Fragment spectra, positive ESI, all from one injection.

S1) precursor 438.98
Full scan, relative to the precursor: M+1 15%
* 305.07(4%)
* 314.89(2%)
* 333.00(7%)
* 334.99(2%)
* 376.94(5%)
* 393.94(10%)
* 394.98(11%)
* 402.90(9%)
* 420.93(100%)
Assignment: Likely inorganic or metal-containing ion. A better scan would help confirm this. (p = 0.78). Elutes at 8.0 min. CE 35.

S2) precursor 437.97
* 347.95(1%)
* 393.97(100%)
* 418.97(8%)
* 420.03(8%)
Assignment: Likely inorganic or metal-containing ion. A better scan would help confirm this. (p = 0.78). Elutes at 8.0 min. CE 35.

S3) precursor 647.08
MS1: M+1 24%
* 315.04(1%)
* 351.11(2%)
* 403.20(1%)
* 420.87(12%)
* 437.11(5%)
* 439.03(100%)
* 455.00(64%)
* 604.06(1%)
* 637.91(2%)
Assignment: Likely inorganic or metal-containing ion. A better scan would help confirm this. (p = 0.78). Elutes at 8.0 min. CE 35.

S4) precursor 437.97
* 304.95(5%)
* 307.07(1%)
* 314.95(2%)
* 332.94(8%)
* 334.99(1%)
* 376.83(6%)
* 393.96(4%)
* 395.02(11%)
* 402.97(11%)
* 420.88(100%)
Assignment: Likely inorganic or metal-containing ion. (p = 0.65). Elutes at 8.0 min. CE 35.

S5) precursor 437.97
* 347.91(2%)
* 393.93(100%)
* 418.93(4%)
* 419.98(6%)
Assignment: Likely inorganic or metal-containing ion. A better scan would help confirm this. (p = 0.78). Elutes at 8.0 min. CE 35.

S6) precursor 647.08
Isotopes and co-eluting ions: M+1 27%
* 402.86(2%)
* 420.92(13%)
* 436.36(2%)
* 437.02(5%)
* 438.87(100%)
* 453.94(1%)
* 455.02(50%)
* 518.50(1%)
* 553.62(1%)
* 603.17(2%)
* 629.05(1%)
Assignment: Likely inorganic or metal-containing ion. A better scan would help confirm this. (p = 0.78). Elutes at 8.0 min. CE 35.

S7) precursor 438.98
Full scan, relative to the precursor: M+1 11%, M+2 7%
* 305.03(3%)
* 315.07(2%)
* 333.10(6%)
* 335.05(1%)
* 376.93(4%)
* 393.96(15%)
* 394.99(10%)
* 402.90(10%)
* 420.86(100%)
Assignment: Likely inorganic or metal-containing ion. A better scan would help confirm this. (p = 0.78). Elutes at 8.0 min. CE 35.

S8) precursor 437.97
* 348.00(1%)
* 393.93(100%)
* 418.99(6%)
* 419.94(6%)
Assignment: Likely inorganic or metal-containing ion. (p = 0.65). Elutes at 8.0 min. CE 35.

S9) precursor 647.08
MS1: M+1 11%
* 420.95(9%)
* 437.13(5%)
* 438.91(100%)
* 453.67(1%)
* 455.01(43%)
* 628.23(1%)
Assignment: Likely inorganic or metal-containing ion. (p = 0.65). Elutes at 8.0 min. CE 35.

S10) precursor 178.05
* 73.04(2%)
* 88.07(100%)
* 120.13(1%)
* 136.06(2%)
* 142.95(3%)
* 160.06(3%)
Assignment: Ion formula probably C6H12NO3S+. A better scan would help confirm this. Elutes at 8.0 min. CE 35.

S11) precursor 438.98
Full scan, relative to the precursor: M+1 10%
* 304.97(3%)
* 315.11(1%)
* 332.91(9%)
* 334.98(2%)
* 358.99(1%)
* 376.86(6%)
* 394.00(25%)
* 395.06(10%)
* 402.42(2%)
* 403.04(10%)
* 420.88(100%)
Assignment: Likely inorganic or metal-containing ion. A better scan would help confirm this. (p = 0.78). Elutes at 8.0 min. CE 35.

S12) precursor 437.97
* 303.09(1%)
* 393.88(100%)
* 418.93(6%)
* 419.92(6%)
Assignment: Likely inorganic or metal-containing ion. A better scan would help confirm this. (p = 0.78). Elutes at 8.0 min. CE 35.

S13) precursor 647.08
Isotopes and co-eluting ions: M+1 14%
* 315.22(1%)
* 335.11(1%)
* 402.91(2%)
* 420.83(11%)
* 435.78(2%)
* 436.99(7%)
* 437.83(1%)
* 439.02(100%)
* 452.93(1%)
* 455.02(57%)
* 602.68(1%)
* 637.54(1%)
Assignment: Likely inorganic or metal-containing ion. A better scan would help confirm this. (p = 0.78). Elutes at 8.0 min. CE 35.

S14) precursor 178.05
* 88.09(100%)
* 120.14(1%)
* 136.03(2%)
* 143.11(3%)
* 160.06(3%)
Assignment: Ion formula probably C6H12NO3S+. A better scan would help confirm this. Elutes at 8.0 min. CE 35.

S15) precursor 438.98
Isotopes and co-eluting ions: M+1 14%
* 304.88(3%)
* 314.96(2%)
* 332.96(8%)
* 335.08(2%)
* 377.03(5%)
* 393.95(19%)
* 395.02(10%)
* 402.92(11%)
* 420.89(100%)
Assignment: Likely inorganic or metal-containing ion. A better scan would help confirm this. (p = 0.78). Elutes at 8.1 min. CE 35.

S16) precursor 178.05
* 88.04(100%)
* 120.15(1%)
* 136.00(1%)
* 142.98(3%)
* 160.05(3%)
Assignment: Ion formula probably C6H12NO3S+. A better scan would help confirm this. Elutes at 8.1 min. CE 35.

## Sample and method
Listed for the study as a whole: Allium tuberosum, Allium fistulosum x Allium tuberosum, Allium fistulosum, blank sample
Instrument: LTQ-FT (Thermo Fisher Scientific)
Sample metadata: tissue: leaf; cultivar: Nakamidori; organism: Allium fistulosum x Allium tuberosum
Dataset: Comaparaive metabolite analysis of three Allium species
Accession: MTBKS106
